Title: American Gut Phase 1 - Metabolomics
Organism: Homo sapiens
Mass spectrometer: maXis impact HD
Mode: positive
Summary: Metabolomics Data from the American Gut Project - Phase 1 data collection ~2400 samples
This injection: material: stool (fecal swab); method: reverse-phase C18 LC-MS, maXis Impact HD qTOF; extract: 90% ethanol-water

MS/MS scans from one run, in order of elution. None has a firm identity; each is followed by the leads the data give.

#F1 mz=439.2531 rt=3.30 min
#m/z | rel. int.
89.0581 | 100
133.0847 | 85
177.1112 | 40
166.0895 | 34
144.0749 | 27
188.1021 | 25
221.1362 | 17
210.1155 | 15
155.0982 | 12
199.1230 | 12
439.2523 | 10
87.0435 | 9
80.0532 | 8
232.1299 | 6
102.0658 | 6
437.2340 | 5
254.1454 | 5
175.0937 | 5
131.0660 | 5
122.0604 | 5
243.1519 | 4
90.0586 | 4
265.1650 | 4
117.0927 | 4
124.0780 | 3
Tentative composition C20H39O10+. Another ion of the same compound would help confirm this. Much of the strong signal is not assigned to this ion.

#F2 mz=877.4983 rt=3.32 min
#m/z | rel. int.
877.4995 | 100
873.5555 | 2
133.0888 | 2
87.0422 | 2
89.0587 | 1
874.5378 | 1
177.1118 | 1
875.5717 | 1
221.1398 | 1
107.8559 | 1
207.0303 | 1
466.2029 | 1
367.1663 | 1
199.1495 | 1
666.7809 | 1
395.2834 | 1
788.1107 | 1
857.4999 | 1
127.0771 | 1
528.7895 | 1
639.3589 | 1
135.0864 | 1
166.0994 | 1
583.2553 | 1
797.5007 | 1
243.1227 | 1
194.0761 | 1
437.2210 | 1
Tentative composition C38H78NaO20+. Another ion of the same compound would help confirm this.

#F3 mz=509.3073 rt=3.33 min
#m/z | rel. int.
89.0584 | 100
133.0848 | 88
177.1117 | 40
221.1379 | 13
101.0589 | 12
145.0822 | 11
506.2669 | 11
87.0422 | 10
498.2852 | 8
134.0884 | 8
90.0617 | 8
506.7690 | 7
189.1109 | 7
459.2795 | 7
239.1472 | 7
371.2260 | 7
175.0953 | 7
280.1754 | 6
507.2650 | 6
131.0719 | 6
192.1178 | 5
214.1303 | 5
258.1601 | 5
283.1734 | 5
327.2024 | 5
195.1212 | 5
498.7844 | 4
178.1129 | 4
Tentative composition C26H46NaO8+. A better scan would help confirm this.
Peak assignments: 327.2024 C14H31O8+ | 283.1734 C12H27O7+ | 239.1472 C10H23O6+ | 221.1379 C10H21O5+ | 195.1212 C8H19O5+ | 189.1109 C9H17O4+ | 175.0953 C8H15O4+ | 101.0589 C5H9O2+

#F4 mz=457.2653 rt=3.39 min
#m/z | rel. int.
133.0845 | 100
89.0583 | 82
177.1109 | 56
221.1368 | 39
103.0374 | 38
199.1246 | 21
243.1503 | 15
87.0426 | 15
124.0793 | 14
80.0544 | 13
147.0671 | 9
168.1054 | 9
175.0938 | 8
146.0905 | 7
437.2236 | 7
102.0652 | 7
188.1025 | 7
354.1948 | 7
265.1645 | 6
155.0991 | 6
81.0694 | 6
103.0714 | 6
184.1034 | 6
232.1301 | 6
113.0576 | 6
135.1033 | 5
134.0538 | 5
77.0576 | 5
Ion formula C20H41O11+; adduct and structure open. A better scan would help confirm this.

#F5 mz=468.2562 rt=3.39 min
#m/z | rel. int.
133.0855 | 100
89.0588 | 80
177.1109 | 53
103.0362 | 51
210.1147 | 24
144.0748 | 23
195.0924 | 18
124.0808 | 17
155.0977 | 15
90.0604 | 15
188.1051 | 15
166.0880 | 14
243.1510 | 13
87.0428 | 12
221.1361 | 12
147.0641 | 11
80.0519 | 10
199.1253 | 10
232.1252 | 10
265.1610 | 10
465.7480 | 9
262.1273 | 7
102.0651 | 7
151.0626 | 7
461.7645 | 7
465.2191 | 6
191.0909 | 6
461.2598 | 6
Small ions: 102.0651 C3H8N3O+, 89.0588 C4H9O2+. Possible markers: 89.0588 (polyethylene glycol unit).

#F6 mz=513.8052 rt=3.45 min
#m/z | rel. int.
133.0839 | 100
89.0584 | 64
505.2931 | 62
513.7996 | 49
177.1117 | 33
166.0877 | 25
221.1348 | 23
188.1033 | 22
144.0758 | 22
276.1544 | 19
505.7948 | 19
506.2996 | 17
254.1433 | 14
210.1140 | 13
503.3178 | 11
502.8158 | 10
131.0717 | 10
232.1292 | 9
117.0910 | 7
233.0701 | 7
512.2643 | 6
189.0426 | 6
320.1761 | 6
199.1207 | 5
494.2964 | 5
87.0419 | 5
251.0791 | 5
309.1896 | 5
Small ions: 144.0758 C5H10N3O2+, 117.0910 C6H13O2+.

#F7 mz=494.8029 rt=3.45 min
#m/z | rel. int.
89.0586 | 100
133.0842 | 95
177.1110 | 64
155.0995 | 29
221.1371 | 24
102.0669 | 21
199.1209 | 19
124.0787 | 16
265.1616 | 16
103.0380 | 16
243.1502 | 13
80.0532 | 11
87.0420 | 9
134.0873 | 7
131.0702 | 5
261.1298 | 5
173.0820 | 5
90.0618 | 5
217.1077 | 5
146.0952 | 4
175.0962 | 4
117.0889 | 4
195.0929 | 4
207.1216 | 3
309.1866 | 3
Small ions: 131.0702 C6H11O3+, 103.0380 C4H7O3+, 89.0586 C4H9O2+. Possible markers: 89.0586 (polyethylene glycol unit).

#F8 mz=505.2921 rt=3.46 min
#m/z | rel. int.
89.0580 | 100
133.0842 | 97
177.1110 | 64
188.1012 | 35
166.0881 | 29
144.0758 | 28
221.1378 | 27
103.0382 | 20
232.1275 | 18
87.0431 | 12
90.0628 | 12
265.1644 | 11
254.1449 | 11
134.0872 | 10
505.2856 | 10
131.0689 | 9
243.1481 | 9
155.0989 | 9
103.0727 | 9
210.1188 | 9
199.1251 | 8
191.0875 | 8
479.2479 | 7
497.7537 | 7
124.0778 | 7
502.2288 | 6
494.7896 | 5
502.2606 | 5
Small ions: 144.0758 C5H10N3O2+, 103.0382 C4H7O3+, 87.0431 C4H7O2+.

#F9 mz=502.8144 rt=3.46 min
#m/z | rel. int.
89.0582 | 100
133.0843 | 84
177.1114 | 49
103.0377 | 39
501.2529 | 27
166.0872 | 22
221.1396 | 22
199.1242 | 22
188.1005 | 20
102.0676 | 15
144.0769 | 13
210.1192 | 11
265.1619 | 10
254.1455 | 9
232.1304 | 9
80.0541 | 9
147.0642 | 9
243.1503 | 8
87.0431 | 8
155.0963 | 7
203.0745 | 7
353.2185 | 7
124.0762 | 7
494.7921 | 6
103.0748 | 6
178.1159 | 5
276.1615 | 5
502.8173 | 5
Small ions: 124.0762 C7H10NO+, 87.0431 C4H7O2+.

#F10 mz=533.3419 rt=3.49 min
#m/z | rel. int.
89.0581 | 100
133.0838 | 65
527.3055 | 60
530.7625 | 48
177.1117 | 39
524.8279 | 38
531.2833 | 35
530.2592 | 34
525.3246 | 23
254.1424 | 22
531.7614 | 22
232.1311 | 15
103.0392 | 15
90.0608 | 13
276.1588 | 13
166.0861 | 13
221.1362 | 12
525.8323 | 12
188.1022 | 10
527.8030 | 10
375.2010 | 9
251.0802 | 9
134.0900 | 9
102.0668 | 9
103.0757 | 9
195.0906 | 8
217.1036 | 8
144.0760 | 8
Small ions: 144.0760 C5H10N3O2+, 103.0757 C5H11O2+, 103.0392 C4H7O3+.

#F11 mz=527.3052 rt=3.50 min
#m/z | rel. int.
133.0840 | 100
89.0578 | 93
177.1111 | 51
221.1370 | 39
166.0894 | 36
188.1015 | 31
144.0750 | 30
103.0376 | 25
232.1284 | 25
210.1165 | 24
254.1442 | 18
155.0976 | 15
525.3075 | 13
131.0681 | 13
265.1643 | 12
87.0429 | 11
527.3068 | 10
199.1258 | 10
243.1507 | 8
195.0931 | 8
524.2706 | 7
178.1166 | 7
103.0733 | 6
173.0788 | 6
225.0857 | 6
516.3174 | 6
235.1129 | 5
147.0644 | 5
Tentative composition C24H47O12+. A better scan would help confirm this. Much of the strong signal is not assigned to this ion.

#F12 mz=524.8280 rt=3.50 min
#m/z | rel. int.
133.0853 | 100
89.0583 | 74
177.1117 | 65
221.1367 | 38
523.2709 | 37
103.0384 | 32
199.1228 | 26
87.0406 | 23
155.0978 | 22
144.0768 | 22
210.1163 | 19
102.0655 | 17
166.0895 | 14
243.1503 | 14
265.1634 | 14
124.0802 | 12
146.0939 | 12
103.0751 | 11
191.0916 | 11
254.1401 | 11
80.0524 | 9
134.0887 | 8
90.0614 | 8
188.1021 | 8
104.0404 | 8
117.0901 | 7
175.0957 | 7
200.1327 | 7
Small ions: 103.0384 C4H7O3+, 102.0655 C3H8N3O+.

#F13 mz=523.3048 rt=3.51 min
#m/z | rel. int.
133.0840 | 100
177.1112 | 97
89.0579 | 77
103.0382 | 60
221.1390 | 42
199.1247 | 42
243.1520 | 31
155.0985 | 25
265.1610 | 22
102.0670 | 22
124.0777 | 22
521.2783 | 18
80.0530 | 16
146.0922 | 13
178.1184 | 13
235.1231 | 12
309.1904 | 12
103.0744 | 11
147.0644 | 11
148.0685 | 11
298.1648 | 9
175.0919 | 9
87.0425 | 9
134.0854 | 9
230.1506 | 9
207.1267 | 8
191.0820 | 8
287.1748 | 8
Tentative composition C32H43O6+. A better scan would help confirm this. Much of the strong signal is not assigned to this ion.

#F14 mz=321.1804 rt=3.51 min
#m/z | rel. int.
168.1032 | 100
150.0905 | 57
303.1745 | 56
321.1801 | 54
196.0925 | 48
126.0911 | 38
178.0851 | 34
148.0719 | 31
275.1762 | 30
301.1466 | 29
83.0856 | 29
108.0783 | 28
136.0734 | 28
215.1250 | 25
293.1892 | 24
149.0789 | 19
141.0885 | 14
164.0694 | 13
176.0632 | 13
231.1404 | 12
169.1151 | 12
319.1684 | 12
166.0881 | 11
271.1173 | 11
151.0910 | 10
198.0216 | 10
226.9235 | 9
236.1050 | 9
Ion C17H25N2O4+, likely [M+H]+ of C17H24N2O4; structure open.

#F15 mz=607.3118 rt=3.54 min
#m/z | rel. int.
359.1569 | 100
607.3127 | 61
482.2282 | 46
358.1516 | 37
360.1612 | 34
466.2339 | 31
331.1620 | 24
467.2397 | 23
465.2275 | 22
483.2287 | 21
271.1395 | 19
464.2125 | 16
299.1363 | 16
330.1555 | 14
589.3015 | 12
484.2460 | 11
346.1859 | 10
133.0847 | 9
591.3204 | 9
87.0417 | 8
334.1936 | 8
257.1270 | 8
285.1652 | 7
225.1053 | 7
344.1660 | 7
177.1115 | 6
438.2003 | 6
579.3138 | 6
Tentative composition C33H43N4O7+.
Peak assignments: 607.3127 C33H43N4O7+ (precursor) | 589.3015 C33H41N4O6+ (H2O lost) | 579.3138 C32H43N4O6+ (CO lost) | 482.2282 C26H32N3O6+ | 467.2397 C28H35O6+ | 465.2275 C28H33O6+ | 438.2003 C24H28N3O5+ | 359.1569 C14H23N4O7+ | 358.1516 C19H22N2O5+• | 346.1859 C16H28NO7+ | 330.1555 C15H24NO7+ | 299.1363 C14H21NO6+• | 285.1652 C10H25N2O7+ | 271.1395 C11H19N4O4+ | 257.1270 C15H17N2O2+

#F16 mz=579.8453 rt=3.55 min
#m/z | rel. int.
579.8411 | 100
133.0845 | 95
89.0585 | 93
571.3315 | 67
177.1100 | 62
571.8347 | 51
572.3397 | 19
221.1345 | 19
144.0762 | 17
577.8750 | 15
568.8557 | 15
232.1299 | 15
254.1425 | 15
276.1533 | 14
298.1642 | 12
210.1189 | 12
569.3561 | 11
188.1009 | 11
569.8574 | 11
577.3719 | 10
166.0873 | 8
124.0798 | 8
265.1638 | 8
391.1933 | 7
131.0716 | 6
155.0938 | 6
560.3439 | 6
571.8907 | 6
Small ions: 144.0762 C5H10N3O2+, 89.0585 C4H9O2+. Possible markers: 89.0585 (polyethylene glycol unit).

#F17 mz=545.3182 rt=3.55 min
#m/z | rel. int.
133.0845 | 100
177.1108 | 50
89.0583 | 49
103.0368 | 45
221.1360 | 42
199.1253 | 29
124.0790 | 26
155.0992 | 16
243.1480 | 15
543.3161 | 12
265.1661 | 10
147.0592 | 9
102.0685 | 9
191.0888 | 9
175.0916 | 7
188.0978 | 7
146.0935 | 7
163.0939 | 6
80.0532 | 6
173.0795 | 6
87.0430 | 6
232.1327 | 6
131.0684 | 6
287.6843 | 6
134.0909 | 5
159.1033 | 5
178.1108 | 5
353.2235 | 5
Tentative composition C24H49O13+. A better scan would help confirm this.

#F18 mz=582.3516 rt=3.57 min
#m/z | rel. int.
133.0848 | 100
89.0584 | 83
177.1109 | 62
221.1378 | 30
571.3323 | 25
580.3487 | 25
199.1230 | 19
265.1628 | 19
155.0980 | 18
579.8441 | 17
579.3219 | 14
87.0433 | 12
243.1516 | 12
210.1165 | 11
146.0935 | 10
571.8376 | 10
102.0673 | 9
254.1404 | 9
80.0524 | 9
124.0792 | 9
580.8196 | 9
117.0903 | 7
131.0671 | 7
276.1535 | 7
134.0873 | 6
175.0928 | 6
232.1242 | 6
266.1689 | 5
Small ions: 87.0433 C4H7O2+.

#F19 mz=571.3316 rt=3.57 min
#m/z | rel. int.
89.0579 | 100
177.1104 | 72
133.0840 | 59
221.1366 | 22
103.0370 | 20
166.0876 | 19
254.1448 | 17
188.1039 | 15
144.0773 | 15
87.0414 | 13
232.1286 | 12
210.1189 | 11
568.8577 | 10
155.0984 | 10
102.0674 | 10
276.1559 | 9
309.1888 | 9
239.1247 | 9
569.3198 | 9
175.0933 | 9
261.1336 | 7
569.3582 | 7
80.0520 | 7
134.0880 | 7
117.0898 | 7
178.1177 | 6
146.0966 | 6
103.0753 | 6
Tentative composition C26H51O13+. Another ion of the same compound would help confirm this. Much of the strong signal is not assigned to this ion.
